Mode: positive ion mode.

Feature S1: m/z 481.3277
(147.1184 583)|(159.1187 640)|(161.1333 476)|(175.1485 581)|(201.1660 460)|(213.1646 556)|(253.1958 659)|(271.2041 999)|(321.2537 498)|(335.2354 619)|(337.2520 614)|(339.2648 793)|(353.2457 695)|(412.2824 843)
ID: Ranked ion formulas (unconfirmed): C26H45N2O6+ 0.13. Fragments with one fitting formula: 161.1333 C12H17+, 159.1187 C12H15+, 147.1184 C11H15+. Observed at 4.4 min.

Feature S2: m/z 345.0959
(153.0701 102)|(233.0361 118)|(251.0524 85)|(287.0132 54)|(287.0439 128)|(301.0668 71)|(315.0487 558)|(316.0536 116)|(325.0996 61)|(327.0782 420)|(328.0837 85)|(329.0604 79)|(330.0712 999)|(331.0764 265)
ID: Likely formula C18H16O7 ([M+H]+, ion C18H17O7+). Observed at 5.2 min.

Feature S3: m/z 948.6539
(319.2395 40) C19H31N2O2+|(337.2512 140) C19H33N2O3+|(338.2554 39)|(412.2835 999)|(413.2863 290)|(414.2909 43)|(430.2937 775)|(431.2975 237)|(432.2992 55)|(448.3038 262)|(449.3065 70)|(466.3150 608)|(467.3188 161)|(488.2982 195)
ID: Tentative composition C52H90N3O12+. Another ion of the same compound would help confirm this. Observed at 4.0 min.

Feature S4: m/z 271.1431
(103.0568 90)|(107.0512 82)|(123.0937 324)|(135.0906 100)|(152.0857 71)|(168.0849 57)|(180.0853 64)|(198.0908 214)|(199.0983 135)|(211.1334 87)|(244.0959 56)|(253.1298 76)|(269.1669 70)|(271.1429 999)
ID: Likely formula C16H18N2O2 ([M+H]+, ion C16H19N2O2+). Observed at 2.8 min.

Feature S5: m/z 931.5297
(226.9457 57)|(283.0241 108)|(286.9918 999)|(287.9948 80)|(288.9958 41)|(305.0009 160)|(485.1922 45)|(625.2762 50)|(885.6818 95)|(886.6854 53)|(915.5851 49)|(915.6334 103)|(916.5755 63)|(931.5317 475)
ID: Likely formula C49H81O13P ([M+Na]+, ion C49H81NaO13P+). Observed at 11.4 min.

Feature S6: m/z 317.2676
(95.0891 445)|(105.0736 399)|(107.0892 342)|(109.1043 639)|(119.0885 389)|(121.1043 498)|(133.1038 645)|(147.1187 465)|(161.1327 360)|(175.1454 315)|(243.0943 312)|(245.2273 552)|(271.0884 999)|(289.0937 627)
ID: Tentative composition C18H37O4+. Some main peaks are unassigned, so the spectrum may be mixed. Observed at 5.3 min.

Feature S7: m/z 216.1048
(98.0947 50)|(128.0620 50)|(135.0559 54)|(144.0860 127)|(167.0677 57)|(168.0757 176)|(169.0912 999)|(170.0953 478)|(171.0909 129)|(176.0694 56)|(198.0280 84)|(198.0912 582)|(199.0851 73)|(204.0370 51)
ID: Tentative composition C10H18NO2S+. Observed at 2.3 min.

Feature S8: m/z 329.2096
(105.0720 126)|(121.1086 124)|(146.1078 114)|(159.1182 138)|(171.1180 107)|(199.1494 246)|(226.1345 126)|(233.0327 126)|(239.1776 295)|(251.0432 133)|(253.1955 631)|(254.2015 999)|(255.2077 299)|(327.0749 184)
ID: Tentative composition C21H29O3+. Observed at 4.1 min.

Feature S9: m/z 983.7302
(118.0890 180)|(339.2666 230) C19H35N2O3+|(414.2988 999)|(415.3012 274)|(432.3092 196)|(450.3181 80) C33H40N+|(456.3448 664)|(457.3480 203)|(463.2850 105)|(474.3547 263)|(475.3553 81)|(481.2971 151)|(492.3660 611) C36H46N+|(493.3694 183)
ID: Tentative composition C58H99N2O10+. Observed at 5.4 min.

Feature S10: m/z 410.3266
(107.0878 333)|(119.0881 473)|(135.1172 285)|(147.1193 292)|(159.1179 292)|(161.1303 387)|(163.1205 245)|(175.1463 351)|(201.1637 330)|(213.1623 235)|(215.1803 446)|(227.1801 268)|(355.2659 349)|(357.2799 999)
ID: The ion is C24H44NO4+. Some main peaks are unassigned, so the spectrum may be mixed. Observed at 5.2 min.

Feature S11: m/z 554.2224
(126.0627 24)|(129.1065 23)|(157.0698 25)|(189.0924 120) C12H13O2+|(190.1022 28)|(197.1307 26)|(198.0744 31)|(201.0908 39)|(207.1099 26)|(219.1015 999) C13H15O3+|(220.1060 131)|(312.0904 24)|(391.0961 30)|(395.1792 54)
ID: Likely formula C26H32O12 ([M+NH4]+, ion C26H36NO12+). Observed at 2.8 min.

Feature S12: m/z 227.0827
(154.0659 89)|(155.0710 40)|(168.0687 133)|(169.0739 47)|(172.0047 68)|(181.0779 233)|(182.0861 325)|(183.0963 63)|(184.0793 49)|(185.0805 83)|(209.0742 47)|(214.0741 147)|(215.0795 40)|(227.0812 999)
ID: Ranked ion formulas (unconfirmed): C13H11N2O2+ 0.62. The first would be C13H10N2O2 as [M+H]+. Under C13H11N2O2+: fragments: 181.0779 C12H9N2+, 154.0659 C11H8N+. Neutral losses: H2O to 209.0742, HNCO to 184.0793, CH2O2 to 181.0779. Observed at 2.3 min.

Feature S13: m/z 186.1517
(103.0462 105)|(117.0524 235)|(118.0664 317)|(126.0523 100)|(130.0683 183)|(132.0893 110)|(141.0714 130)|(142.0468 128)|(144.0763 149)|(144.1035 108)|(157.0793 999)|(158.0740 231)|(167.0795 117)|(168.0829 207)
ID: Fragments with one fitting formula: 144.1035 C7H14NO2+. Observed at 2.4 min.

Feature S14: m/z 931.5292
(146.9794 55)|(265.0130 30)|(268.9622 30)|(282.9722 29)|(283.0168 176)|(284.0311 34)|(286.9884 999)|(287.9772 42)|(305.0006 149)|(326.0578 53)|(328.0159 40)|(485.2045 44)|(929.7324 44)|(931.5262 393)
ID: Likely formula C49H81O13P ([M+Na]+, ion C49H81NaO13P+). Observed at 10.7 min.

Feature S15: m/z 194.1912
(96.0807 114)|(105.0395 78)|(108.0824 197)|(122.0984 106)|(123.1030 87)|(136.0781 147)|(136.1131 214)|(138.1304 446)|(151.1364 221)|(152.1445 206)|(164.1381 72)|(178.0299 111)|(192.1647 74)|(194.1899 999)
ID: Neutral losses: C3H6 to 152.1445, C4H8 to 138.1304. Fragments with one fitting formula: 152.1445 C10H18N+, 136.1131 C9H14N+, 122.0984 C8H12N+, 108.0824 C7H10N+. Observed at 3.2 min.

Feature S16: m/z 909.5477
(146.9846 105) C4H4O4P+|(184.0809 49)|(226.9354 39)|(283.0185 999)|(284.0190 76)|(341.3051 58) C21H41O3+|(443.2567 42)|(603.5365 43)|(627.5314 109)|(649.5137 125)|(651.5358 48)|(782.5610 118)|(783.5742 50)|(909.5515 130) C47H83NaO13P+ precursor
ID: A weak lead: PI 38:4, C47H83O13P, [M+Na]+. Observed at 10.1 min.

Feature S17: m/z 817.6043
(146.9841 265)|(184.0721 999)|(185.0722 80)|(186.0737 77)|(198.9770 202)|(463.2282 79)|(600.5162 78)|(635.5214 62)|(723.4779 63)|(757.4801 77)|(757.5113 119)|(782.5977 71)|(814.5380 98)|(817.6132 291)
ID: Tentative composition C44H86N2O9P+. Observed at 10.2 min.

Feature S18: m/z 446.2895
(145.1010 432) C11H13+|(159.1185 261) C12H15+|(161.1331 246) C12H17+|(173.1359 246)|(199.1502 300) C15H19+|(253.1975 561) C19H25+|(254.1948 269)|(255.2099 999) C19H27+|(271.2014 270)|(364.2607 416)|(382.2705 509)|(400.2834 357) C25H38NO3+|(410.2667 648)|(446.2853 281)
ID: Tentative composition C26H40NO5+. Observed at 3.7 min.

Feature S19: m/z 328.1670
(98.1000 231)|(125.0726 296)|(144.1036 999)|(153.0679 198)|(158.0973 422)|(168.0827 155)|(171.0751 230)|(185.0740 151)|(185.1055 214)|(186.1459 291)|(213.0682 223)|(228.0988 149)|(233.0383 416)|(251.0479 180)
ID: Fragments with one fitting formula: 158.0973 C11H12N+, 144.1036 C7H14NO2+, 125.0726 C6H9N2O+. Observed at 3.0 min.

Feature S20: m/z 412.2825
(131.0862 421) C10H11+|(133.1020 492) C10H13+|(147.1195 550)|(149.1335 354) C11H17+|(159.1208 455)|(161.1345 750) C12H17+|(185.1322 427) C14H17+|(199.1493 522) C15H19+|(201.1642 602) C15H21+|(211.1469 374)|(213.1646 436) C16H21+|(215.1801 519) C16H23+|(327.0761 999)|(339.2680 523) C24H35O+
ID: The ion is C26H38NO3+. Observed at 6.1 min.

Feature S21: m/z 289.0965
(140.0506 43) C10H6N+|(167.0610 497) C11H7N2+|(168.0654 62)|(185.0717 999) C11H9N2O+|(186.0750 176)|(188.0708 21)|(195.0585 24)|(213.0647 80)
ID: [M+H]+ of C18H12N2O2; best candidate, uncertain: Eudistomin y1, O=C(c1ccc(O)cc1)c1nccc2c1[nH]c1ccccc12. Observed at 4.7 min.
Possible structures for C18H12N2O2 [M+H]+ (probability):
  Eudistomin y1, O=C(c1ccc(O)cc1)c1nccc2c1[nH]c1ccccc12 0.51
  other 0.49

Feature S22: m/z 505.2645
(119.0881 108)|(131.0885 150)|(133.1028 93) C10H13+|(145.1034 183)|(159.1204 139)|(173.0972 102) C12H13O+|(183.1142 94) C9H15N2O2+|(191.1057 101)|(215.1785 332)|(229.1957 183) C17H25+|(257.1861 260) C13H25N2O3+|(275.2020 999) C18H27O2+|(276.2002 228)|(293.2079 110) C13H29N2O5+
ID: Tentative composition C25H37N4O7+. The call may need more than this one scan. Observed at 3.8 min.

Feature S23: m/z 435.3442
(107.0881 245)|(135.1184 302) C10H15+|(147.1177 290) C11H15+|(149.1334 289) C11H17+|(161.1339 379) C12H17+|(175.1488 329) C13H19+|(195.1392 261) C12H19O2+|(201.1652 290) C15H21+|(215.1796 486) C16H23+|(221.1507 294)|(339.2670 251) C24H35O+|(357.2777 999) C24H37O2+|(358.2818 248)|(399.3228 411)
ID: Tentative composition C27H47O4+. Class: Steroids and steroid derivatives. Observed at 7.0 min.

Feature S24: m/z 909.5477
(197.0851 28)|(283.0190 999)|(284.0259 104)|(285.0245 45)|(286.9856 27)|(341.3033 51)|(627.5012 35)|(627.5434 100) C36H77NaO4P+|(628.5223 41)|(649.5133 123)|(650.4739 31)|(650.5245 40)|(905.7043 32)|(909.5479 107) C47H83NaO13P+ precursor
ID: Likely formula C47H83O13P ([M+Na]+, ion C47H83NaO13P+). Class: Glycerophospholipids. Observed at 11.7 min.

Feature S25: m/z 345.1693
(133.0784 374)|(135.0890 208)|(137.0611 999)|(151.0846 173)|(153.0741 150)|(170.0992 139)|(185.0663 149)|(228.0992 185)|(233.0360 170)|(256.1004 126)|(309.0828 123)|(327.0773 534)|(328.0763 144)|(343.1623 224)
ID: The ion is C20H25O5+. Another ion of the same compound would help confirm this. Some main peaks are unassigned, so the spectrum may be mixed. Observed at 3.6 min.

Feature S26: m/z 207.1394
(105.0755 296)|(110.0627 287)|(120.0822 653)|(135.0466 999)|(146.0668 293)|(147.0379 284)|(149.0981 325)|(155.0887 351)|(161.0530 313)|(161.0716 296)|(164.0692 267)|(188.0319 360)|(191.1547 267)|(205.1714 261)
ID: No annotation. Observed at 3.0 min.

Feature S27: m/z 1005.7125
(339.2667 37)|(399.3234 28)|(414.2975 362)|(415.3015 109)|(432.3083 77) C24H43NNaO4+|(433.3080 35)|(450.3093 29)|(472.3046 23)|(492.3723 24)|(506.3263 28)|(514.2247 28)|(514.3483 999)|(515.3539 297)|(516.3555 51)
ID: Tentative composition C58H98N2NaO10+. Observed at 5.4 min.

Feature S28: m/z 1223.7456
(339.2713 37)|(414.2977 999)|(415.3020 288)|(416.3017 52)|(430.2939 36)|(432.3093 437)|(433.3127 148)|(434.3092 30)|(448.3079 27)|(450.3207 355)|(451.3179 70) C25H43N2O5+|(466.3109 23)|(612.3708 35)|(615.3071 27)
ID: Tentative composition C64H107N2O20+. Another ion of the same compound would help confirm this. Observed at 4.2 min.

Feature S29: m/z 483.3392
(131.0874 251) C10H11+|(145.1035 246)|(158.0836 251)|(159.1191 278)|(161.1389 392)|(173.1381 252)|(187.1501 258) C14H19+|(199.1484 292) C15H19+|(209.1351 268) C16H17+|(213.1660 440) C16H21+|(227.1329 270)|(337.2507 999) C19H33N2O3+|(355.2623 333)|(412.2865 651) C26H38NO3+
ID: Tentative composition C26H47N2O6+. Class: Steroids and steroid derivatives. Observed at 3.9 min.
Possible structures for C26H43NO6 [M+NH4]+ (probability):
  glycohyocholic acid, CC(CCC(=O)NCC(=O)O)C1CCC2C3C(O)C(O)C4CC(O)CCC4(C)C3CCC12C 0.18
  glycocholic acid, CC(CCC(=O)NCC(=O)O)C1CCC2C3C(O)CC4CC(O)CCC4(C)C3CC(O)C12C 0.06
  CC(CCC(=O)NCC(=O)O)C1CCC2C3CC(O)C4CC(O)CCC4(C)C3CC(O)C12C 0.03
  other 0.73

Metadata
Source given for the study: animalia
Instrument: maXis
Preparation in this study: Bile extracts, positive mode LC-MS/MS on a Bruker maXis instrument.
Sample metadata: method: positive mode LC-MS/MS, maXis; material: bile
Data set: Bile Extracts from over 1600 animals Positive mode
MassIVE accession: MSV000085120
